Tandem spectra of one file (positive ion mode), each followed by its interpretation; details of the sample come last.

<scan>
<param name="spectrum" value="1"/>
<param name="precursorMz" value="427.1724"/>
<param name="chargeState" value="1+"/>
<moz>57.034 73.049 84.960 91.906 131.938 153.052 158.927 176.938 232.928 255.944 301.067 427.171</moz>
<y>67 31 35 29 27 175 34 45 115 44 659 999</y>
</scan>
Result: Fragments with one fitting formula: 57.034 C3H5O+. Formula candidates: C22H28NaO7+ 0.22. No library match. It comes off at 336 s.

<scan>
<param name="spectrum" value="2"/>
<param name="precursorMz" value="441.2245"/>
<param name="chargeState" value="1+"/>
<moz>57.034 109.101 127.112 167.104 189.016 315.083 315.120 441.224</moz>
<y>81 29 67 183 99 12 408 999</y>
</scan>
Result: Ion C24H34NaO6+, likely [M+Na]+ of C24H34O6; structure open. It comes off at 389 s.
Chance of each structure for C24H34O6 [M+Na]+: bis(2-ethyl-5-oxohexyl) benzene-1,2-dicarboxylate, CCC(CCC(C)=O)COC(=O)c1ccccc1C(=O)OCC(CC)CCC(C)=O: 0.46; dioctanoyl benzene-1,2-dicarboxylate, CCCCCCCC(=O)OC(=O)c1ccccc1C(=O)OC(=O)CCCCCCC: 0.05; bis(2-ethylhexanoyl) benzene-1,2-dicarboxylate, CCCCC(CC)C(=O)OC(=O)c1ccccc1C(=O)OC(=O)C(CC)CCCC: 0.04; something else: 0.45
Fragment ions: 57.034 = C3H5O+; 109.101 = C8H13+; 127.112 = C8H15O+; 167.104 = C8H16NaO2+; 189.016 = C8H6NaO4+; 315.120 = C16H20NaO5+; 441.224 = C24H34NaO6+ (precursor)

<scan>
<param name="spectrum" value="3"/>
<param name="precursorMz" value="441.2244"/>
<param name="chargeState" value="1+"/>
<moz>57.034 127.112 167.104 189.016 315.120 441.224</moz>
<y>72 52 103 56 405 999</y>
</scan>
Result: Ion C24H34NaO6+, likely [M+Na]+ of C24H34O6; structure open. It comes off at 411 s.
Chance of each structure for C24H34O6 [M+Na]+: bis(2-ethyl-5-oxohexyl) benzene-1,2-dicarboxylate, CCC(CCC(C)=O)COC(=O)c1ccccc1C(=O)OCC(CC)CCC(C)=O: 0.46; dioctanoyl benzene-1,2-dicarboxylate, CCCCCCCC(=O)OC(=O)c1ccccc1C(=O)OC(=O)CCCCCCC: 0.05; bis(2-ethylhexanoyl) benzene-1,2-dicarboxylate, CCCCC(CC)C(=O)OC(=O)c1ccccc1C(=O)OC(=O)C(CC)CCCC: 0.04; something else: 0.45
Fragment ions: 57.034 = C3H5O+; 127.112 = C8H15O+; 167.104 = C8H16NaO2+; 189.016 = C8H6NaO4+; 315.120 = C16H20NaO5+; 441.224 = C24H34NaO6+ (precursor)

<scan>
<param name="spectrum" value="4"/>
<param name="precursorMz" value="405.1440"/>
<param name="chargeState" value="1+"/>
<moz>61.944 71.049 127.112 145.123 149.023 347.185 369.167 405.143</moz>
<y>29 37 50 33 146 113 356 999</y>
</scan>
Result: Best ion formula, uncertain: C20H27ClNaO5+. It comes off at 419 s.
Fragment ions: 71.049 = C4H7O+; 127.112 = C8H15O+; 145.123 = C8H17O2+; 149.023 = C8H5O3+; 347.185 = C20H27O5+; 369.167 = C20H26NaO5+; 405.143 = C20H27ClNaO5+ (precursor)

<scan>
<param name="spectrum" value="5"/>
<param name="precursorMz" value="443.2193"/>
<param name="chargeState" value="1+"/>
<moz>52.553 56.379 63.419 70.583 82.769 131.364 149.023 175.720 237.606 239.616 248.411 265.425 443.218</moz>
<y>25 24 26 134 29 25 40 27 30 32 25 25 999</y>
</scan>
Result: Best ion formula, uncertain: C24H36KO5+. Another ion of the same compound would help confirm this. It comes off at 469 s.

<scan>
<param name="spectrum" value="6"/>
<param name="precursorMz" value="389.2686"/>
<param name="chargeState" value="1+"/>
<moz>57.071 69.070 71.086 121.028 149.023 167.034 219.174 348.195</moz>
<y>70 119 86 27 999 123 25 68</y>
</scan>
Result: Ion C24H37O4+, likely [M+H]+ of C24H36O4; structure open. It comes off at 485 s.
Chance of each structure for C24H36O4 [M+H]+: 2-O-(2-cyclohexylethyl) 1-O-octyl benzene-1,2-dicarboxylate, CCCCCCCCOC(=O)c1ccccc1C(=O)OCCC1CCCCC1: 0.14; CCCCC(CC)COC(=O)c1ccccc1C(=O)OCCC1CCCCC1: 0.14; 2-O-(2-ethylcyclohexyl) 1-O-octyl benzene-1,2-dicarboxylate, CCCCCCCCOC(=O)c1ccccc1C(=O)OC1CCCCC1CC: 0.05; something else: 0.67
Fragment ions: 57.071 = C4H9+; 69.070 = C5H9+; 71.086 = C5H11+; 149.023 = C8H5O3+; 167.034 = C8H7O4+

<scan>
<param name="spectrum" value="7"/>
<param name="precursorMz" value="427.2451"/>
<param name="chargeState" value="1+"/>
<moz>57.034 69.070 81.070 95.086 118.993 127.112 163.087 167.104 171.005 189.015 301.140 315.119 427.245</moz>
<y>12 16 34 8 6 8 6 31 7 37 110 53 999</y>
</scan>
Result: Ion C24H36NaO5+, likely [M+Na]+ of C24H36O5; structure open. It comes off at 505 s.
Chance of each structure for C24H36O5 [M+Na]+: 2-O-octanoyl 1-O-octyl benzene-1,2-dicarboxylate, CCCCCCCCOC(=O)c1ccccc1C(=O)OC(=O)CCCCCCC: 0.11; CCCCC(CC)COC(=O)c1ccccc1C(=O)OCC(CC)CCC(C)=O (in silico): 0.06; something else: 0.83
Fragment ions: 57.034 = C3H5O+; 69.070 = C5H9+; 81.070 = C6H9+; 95.086 = C7H11+; 127.112 = C8H15O+; 167.104 = C8H16NaO2+; 189.015 = C8H6NaO4+; 301.140 = C16H22NaO4+; 427.245 = C24H36NaO5+ (precursor)

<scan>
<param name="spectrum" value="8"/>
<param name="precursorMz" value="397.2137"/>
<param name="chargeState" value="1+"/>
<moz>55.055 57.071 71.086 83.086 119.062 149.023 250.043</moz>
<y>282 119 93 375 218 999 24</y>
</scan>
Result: Fragments with one fitting formula: 83.086 C6H11+, 71.086 C5H11+, 57.071 C4H9+, 55.055 C4H7+. Formula candidates: C21H34O5P+ 0.21. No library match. It comes off at 506 s.

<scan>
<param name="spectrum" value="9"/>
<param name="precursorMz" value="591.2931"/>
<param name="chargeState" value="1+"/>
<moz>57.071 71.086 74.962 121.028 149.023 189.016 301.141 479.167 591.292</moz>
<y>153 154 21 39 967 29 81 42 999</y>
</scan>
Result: Fragments with one fitting formula: 71.086 C5H11+, 57.071 C4H9+. Formula candidates: C33H44NaO8+ 0.25; C28H48O11P+ 0.24. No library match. It comes off at 553 s.

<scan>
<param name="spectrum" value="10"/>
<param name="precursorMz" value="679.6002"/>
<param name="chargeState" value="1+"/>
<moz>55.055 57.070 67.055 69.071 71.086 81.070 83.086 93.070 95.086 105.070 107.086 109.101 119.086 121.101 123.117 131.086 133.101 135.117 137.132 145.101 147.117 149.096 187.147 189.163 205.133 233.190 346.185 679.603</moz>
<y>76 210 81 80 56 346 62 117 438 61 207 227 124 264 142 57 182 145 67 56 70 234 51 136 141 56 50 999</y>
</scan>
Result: Best ion formula, uncertain: C46H79O3+. It comes off at 584 s.
Fragment ions: 55.055 = C4H7+; 57.070 = C4H9+; 67.055 = C5H7+; 69.071 = C5H9+; 71.086 = C5H11+; 81.070 = C6H9+; 83.086 = C6H11+; 93.070 = C7H9+; 95.086 = C7H11+; 105.070 = C8H9+; 107.086 = C8H11+; 109.101 = C8H13+; 119.086 = C9H11+; 121.101 = C9H13+; 123.117 = C9H15+; 131.086 = C10H11+; 133.101 = C10H13+; 135.117 = C10H15+; 137.132 = C10H17+; 145.101 = C11H13+; 147.117 = C11H15+; 149.096 = C10H13O+; 233.190 = C16H25O+; 679.603 = C46H79O3+ (precursor)

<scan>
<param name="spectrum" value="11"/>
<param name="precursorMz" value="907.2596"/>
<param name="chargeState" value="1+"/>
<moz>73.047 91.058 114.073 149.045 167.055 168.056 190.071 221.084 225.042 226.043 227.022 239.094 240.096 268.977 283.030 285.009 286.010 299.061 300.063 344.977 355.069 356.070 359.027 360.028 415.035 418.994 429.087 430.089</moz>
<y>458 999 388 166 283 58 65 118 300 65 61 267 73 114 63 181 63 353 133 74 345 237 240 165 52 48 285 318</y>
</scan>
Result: Likely siloxane background ion. It comes off at 586 s.

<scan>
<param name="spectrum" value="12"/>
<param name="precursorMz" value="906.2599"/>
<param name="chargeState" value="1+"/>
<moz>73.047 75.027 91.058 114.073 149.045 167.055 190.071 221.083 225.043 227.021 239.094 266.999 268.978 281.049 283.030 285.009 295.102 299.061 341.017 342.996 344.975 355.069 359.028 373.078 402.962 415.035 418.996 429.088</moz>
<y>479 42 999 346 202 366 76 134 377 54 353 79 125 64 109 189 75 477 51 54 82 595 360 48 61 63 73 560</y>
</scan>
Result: Likely siloxane background ion. It comes off at 599 s.

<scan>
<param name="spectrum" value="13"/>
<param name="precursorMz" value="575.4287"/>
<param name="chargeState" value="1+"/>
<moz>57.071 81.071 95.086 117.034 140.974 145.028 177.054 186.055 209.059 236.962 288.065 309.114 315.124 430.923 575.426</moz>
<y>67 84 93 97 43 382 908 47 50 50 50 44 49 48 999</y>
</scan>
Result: Fragments with one fitting formula: 95.086 C7H11+, 81.071 C6H9+, 57.071 C4H9+. Formula: undetermined. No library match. It comes off at 615 s.

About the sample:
Instrument: Q Exactive Plus
Study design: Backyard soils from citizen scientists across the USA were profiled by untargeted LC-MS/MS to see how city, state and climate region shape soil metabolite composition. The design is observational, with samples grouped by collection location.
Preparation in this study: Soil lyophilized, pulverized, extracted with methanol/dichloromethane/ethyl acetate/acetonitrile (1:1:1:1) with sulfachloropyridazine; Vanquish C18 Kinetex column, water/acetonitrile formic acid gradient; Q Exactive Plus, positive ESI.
This injection: state: OH; setting: city: Pataskala; extract: methanol/dichloromethane/ethyl acetate/acetonitrile 1:1:1:1; material: backyard soil; method: C18 reverse phase, positive mode, Q Exactive Plus
Title: Universtiy of Oklahoma USA soils 2019
